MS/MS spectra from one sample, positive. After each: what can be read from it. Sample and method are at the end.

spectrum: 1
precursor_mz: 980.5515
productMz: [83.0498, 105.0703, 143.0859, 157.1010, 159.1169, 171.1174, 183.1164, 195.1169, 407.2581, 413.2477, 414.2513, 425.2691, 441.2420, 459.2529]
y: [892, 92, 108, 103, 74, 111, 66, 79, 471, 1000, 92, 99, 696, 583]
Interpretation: Fragments with one fitting formula: 171.1174 C13H15+, 159.1169 C12H15+, 157.1010 C12H13+, 143.0859 C11H11+, 105.0703 C8H9+. No formula scored well. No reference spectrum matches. Energy setting: 27.5.

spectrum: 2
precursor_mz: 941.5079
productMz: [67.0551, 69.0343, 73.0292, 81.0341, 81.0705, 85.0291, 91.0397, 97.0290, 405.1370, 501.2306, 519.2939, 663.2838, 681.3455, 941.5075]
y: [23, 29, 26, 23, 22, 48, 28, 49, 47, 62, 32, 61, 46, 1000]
label: ["C5H7+", "C4H5O+", "C3H5O2+", "C5H5O+", "C6H9+", "C4H5O2+", "C3H7O3+", "C5H5O2+", "C15H26NaO11+", "C22H38NaO11+", "C27H44NaO8+", "C28H48NaO16+", "C33H54NaO13+", "C46H78NaO18+ (precursor)"]
Interpretation: Ion C46H78NaO18+, likely [M+Na]+ of C46H78O18; structure open. Confidence 0.75. Energy setting: 27.5.

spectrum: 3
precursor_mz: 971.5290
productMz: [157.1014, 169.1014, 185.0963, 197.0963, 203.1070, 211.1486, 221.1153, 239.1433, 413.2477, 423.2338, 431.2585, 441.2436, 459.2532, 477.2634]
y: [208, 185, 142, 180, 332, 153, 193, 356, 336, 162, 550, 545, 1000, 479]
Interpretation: Fragments with one fitting formula: 169.1014 C13H13+, 157.1014 C12H13+. No formula scored well. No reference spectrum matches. Energy setting: 27.5.

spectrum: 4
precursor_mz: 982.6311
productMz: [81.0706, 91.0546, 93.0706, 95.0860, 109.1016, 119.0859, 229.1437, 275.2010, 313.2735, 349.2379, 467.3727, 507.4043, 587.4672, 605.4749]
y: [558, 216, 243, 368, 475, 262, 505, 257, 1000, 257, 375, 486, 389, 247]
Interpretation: Fragments with one fitting formula: 119.0859 C9H11+, 109.1016 C8H13+, 95.0860 C7H11+, 91.0546 C7H7+. No formula scored well. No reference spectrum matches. Energy setting: 27.5.

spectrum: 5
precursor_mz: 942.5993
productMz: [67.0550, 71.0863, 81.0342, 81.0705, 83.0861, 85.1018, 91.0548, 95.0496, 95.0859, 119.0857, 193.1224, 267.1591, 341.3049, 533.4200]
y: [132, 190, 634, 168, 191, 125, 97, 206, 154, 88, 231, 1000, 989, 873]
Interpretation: Fragments with one fitting formula: 119.0857 C9H11+, 95.0859 C7H11+, 95.0496 C6H7O+, 91.0548 C7H7+, 85.1018 C6H13+, 83.0861 C6H11+. No formula scored well. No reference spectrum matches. Energy setting: 27.5.

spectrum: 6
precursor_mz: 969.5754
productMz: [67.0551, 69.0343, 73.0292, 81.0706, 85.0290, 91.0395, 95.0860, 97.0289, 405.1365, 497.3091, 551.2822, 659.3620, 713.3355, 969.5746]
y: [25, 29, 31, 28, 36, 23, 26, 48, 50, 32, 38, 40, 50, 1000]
label: ["C5H7+", "C4H5O+", "C3H5O2+", "C6H9+", "C4H5O2+", "C3H7O3+", "C7H11+", "C5H5O2+", "C15H26NaO11+", "C25H46NaO8+", "C27H44NaO10+", "C31H56NaO13+", "C33H54NaO15+", "C49H86NaO17+ (precursor)"]
Interpretation: Ion C49H86NaO17+, likely [M+Na]+ of C49H86O17; structure open. Confidence 0.77. Energy setting: 27.5.

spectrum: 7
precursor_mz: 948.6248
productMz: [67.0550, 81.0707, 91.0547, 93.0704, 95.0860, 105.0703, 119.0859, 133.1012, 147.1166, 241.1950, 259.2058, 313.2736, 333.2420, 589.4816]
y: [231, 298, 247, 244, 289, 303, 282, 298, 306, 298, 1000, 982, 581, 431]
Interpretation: Fragments with one fitting formula: 147.1166 C11H15+, 133.1012 C10H13+, 119.0859 C9H11+, 105.0703 C8H9+, 95.0860 C7H11+, 93.0704 C7H9+, 91.0547 C7H7+. No formula scored well. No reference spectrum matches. Energy setting: 27.5.

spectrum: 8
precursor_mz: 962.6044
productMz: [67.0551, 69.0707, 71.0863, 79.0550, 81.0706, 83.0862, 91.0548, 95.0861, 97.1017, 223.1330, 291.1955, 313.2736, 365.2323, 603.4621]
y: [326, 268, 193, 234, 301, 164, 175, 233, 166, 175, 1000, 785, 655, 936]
label: ["C5H7+", "C5H9+", "C5H11+", "C6H7+", "C6H9+", "C6H11+", "C7H7+", "C7H11+", "C7H13+", "C13H19O3+", "C18H27O3+", "C19H37O3+", "C21H33O5+", "C37H63O6+"]
Interpretation: Ion formula probably C49H88NO17+. Confidence 0.56. Energy setting: 27.5.

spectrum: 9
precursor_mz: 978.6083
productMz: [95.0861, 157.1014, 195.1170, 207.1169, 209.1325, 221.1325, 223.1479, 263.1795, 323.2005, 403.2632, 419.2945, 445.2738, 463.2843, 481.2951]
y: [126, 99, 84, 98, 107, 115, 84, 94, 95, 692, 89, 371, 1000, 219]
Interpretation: Fragments with one fitting formula: 157.1014 C12H13+, 95.0861 C7H11+. No formula scored well. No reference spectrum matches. Energy setting: 27.5.

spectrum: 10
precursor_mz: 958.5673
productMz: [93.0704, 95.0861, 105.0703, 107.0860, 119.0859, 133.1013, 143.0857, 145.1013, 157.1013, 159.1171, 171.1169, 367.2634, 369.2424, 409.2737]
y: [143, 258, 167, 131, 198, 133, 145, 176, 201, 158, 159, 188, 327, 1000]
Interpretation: Fragments with one fitting formula: 171.1169 C13H15+, 159.1171 C12H15+, 157.1013 C12H13+, 145.1013 C11H13+, 143.0857 C11H11+, 133.1013 C10H13+, 119.0859 C9H11+, 107.0860 C8H11+, 105.0703 C8H9+, 95.0861 C7H11+, 93.0704 C7H9+. No formula scored well. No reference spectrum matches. Energy setting: 27.5.

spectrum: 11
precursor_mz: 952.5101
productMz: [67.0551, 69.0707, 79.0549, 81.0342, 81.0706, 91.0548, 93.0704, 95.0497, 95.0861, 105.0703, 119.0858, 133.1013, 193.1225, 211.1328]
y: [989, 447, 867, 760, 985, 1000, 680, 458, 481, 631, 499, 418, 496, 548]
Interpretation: Fragments with one fitting formula: 133.1013 C10H13+, 119.0858 C9H11+, 105.0703 C8H9+, 95.0861 C7H11+, 95.0497 C6H7O+, 93.0704 C7H9+, 91.0548 C7H7+. No formula scored well. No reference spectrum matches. Energy setting: 27.5.

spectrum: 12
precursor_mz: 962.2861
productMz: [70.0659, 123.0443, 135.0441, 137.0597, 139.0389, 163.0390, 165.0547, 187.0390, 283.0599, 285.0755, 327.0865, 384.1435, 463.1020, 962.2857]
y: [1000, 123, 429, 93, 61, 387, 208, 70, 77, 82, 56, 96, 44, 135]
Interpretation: Fragments with one fitting formula: 139.0389 C7H7O3+, 123.0443 C7H7O2+. No formula scored well. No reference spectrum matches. Energy setting: 27.5.

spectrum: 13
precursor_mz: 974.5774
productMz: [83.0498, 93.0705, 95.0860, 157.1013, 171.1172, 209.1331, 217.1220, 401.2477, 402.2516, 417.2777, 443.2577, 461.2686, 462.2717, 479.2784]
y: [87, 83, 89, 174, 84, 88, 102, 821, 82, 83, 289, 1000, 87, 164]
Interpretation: Fragments with one fitting formula: 171.1172 C13H15+, 157.1013 C12H13+, 95.0860 C7H11+, 93.0705 C7H9+. No formula scored well. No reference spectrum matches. Energy setting: 27.5.

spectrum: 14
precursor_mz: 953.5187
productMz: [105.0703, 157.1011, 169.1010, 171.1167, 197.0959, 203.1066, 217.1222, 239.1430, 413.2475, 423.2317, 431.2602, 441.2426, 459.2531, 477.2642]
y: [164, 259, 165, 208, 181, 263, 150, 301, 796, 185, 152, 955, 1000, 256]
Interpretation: Fragments with one fitting formula: 171.1167 C13H15+, 169.1010 C13H13+, 157.1011 C12H13+, 105.0703 C8H9+. No formula scored well. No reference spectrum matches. Energy setting: 27.5.

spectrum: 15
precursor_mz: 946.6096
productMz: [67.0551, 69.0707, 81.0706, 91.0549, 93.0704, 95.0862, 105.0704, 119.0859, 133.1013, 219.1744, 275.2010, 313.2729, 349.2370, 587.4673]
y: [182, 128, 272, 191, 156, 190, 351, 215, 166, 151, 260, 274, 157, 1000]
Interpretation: Fragments with one fitting formula: 133.1013 C10H13+, 119.0859 C9H11+, 105.0704 C8H9+, 95.0862 C7H11+, 93.0704 C7H9+, 91.0549 C7H7+. No formula scored well. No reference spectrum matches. Energy setting: 27.5.

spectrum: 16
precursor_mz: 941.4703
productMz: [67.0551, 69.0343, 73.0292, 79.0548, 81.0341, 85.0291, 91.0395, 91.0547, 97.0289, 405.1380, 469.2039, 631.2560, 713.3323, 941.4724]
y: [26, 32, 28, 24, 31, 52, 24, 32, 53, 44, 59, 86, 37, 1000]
label: ["C5H7+", "C4H5O+", "C3H5O2+", "C6H7+", "C5H5O+", "C4H5O2+", "C3H7O3+", "C7H7+", "C5H5O2+", "C15H26NaO11+", "C21H34NaO10+", null, null, "C45H74NaO19+ (precursor)"]
Interpretation: Ion C45H74NaO19+, likely [M+Na]+ of C45H74O19; structure open. Confidence 0.85. Energy setting: 27.5.

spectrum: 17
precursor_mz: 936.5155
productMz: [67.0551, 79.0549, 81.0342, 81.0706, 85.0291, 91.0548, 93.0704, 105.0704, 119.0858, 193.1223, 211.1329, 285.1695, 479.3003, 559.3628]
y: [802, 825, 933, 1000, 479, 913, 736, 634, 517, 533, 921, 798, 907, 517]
label: ["C5H7+", "C6H7+", "C5H5O+", "C6H9+", "C4H5O2+", "C7H7+", "C7H9+", "C8H9+", "C9H11+", "C12H17O2+", "C12H19O3+", "C15H25O5+", "C27H43O7+", "C33H51O7+"]
Interpretation: Ion formula probably C45H78NO19+. Confidence 0.63. Energy setting: 27.5.

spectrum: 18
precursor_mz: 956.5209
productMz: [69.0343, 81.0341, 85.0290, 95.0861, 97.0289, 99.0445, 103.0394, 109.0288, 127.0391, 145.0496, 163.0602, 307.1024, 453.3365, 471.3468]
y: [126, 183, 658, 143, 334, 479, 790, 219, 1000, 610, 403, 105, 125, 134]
label: ["C4H5O+", "C5H5O+", "C4H5O2+", "C7H11+", "C5H5O2+", "C5H7O2+", "C4H7O3+", "C6H5O2+", "C6H7O3+", "C6H9O4+", "C6H11O5+", "C12H19O9+", "C30H45O3+", "C30H47O4+"]
Interpretation: Ion formula probably C48H78NO18+. Confidence 0.85. Energy setting: 27.5.

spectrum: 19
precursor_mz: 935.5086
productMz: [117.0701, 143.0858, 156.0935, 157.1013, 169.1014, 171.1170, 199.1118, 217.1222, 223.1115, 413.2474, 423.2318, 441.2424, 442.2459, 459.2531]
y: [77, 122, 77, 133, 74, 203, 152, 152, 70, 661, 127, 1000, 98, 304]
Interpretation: Fragments with one fitting formula: 171.1170 C13H15+, 169.1014 C13H13+, 157.1013 C12H13+, 143.0858 C11H11+, 117.0701 C9H9+. No formula scored well. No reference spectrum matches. Energy setting: 27.5.

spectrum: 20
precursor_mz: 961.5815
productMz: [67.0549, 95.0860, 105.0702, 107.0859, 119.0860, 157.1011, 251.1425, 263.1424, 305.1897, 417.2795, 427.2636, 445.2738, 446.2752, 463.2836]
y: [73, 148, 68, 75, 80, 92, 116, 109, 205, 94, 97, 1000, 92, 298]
label: ["C5H7+", "C7H11+", "C8H9+", "C8H11+", "C9H11+", "C12H13+", null, null, "C22H25O+", "C29H37O2+", "C30H35O2+", "C30H37O3+", null, "C30H39O4+"]
Interpretation: Ion formula probably C60H81O10+. Confidence 0.58. Energy setting: 27.5.

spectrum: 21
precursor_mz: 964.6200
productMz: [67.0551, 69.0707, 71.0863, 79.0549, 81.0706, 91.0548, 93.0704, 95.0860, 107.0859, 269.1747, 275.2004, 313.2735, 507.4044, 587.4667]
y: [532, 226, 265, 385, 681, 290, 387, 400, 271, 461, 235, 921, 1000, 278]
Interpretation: Fragments with one fitting formula: 107.0859 C8H11+, 95.0860 C7H11+, 93.0704 C7H9+, 91.0548 C7H7+. No formula scored well. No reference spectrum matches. Energy setting: 27.5.

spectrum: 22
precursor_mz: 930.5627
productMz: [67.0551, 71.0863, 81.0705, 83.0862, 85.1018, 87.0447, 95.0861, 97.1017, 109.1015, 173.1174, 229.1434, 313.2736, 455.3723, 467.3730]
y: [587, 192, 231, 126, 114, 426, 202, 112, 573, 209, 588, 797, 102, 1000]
label: ["C5H7+", "C5H11+", "C6H9+", "C6H11+", "C6H13+", "C4H7O2+", "C7H11+", "C7H13+", "C8H13+", "C9H17O3+", "C12H21O4+", "C19H37O3+", null, "C28H51O5+"]
Interpretation: Ion C44H84NO19+, likely [M+NH4]+ of C44H80O19; structure open. Confidence 0.82. Energy setting: 27.5.

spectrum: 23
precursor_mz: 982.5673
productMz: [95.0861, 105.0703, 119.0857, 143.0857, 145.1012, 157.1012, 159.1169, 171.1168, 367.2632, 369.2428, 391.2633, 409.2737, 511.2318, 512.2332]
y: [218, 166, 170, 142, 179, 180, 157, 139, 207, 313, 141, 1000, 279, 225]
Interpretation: Fragments with one fitting formula: 171.1168 C13H15+, 159.1169 C12H15+, 157.1012 C12H13+, 145.1012 C11H13+, 143.0857 C11H11+, 119.0857 C9H11+, 105.0703 C8H9+, 95.0861 C7H11+. No formula scored well. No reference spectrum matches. Energy setting: 27.5.

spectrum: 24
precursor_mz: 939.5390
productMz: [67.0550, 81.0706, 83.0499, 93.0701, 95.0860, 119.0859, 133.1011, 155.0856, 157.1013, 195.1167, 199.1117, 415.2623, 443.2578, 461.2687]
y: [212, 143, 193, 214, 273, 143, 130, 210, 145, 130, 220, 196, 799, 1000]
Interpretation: Fragments with one fitting formula: 157.1013 C12H13+, 155.0856 C12H11+, 133.1011 C10H13+, 119.0859 C9H11+, 95.0860 C7H11+, 93.0701 C7H9+. No formula scored well. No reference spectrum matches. Energy setting: 27.5.

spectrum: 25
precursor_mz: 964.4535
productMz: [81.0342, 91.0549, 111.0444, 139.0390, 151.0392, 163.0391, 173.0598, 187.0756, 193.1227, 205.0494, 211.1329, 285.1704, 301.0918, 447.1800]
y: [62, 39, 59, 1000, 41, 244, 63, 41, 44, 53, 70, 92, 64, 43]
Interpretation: Fragments with one fitting formula: 139.0390 C7H7O3+, 111.0444 C6H7O2+. No formula scored well. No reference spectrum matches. Energy setting: 27.5.

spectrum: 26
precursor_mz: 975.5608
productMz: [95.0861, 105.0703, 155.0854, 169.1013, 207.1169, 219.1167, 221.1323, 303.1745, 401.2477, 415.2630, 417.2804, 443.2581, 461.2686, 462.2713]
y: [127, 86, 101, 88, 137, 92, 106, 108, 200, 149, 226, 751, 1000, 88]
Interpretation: Fragments with one fitting formula: 169.1013 C13H13+, 155.0854 C12H11+, 105.0703 C8H9+, 95.0861 C7H11+. No formula scored well. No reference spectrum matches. Energy setting: 27.5.

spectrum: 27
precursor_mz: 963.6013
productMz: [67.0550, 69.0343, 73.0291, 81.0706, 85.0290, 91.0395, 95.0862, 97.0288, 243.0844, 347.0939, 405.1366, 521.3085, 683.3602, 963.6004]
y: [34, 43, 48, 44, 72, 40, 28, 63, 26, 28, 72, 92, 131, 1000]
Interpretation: Fragments with one fitting formula: 97.0288 C5H5O2+, 95.0862 C7H11+, 91.0395 C3H7O3+, 85.0290 C4H5O2+. No formula scored well. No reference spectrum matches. Energy setting: 27.5.

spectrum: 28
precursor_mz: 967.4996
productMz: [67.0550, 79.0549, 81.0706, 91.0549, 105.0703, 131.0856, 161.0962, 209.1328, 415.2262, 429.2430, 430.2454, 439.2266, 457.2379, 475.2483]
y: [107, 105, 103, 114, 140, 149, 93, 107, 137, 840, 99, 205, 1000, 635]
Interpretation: Fragments with one fitting formula: 131.0856 C10H11+, 105.0703 C8H9+, 91.0549 C7H7+. No formula scored well. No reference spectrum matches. Energy setting: 27.5.

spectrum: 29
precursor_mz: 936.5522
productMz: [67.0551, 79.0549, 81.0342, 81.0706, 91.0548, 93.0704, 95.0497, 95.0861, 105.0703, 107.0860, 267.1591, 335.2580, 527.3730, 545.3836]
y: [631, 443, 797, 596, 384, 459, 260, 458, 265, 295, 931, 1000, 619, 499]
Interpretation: Fragments with one fitting formula: 107.0860 C8H11+, 105.0703 C8H9+, 95.0861 C7H11+, 95.0497 C6H7O+, 93.0704 C7H9+, 91.0548 C7H7+. No formula scored well. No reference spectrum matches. Energy setting: 27.5.

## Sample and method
Organism listed for the study: Schisandra chinensis
Instrument: Q Exactive
Study: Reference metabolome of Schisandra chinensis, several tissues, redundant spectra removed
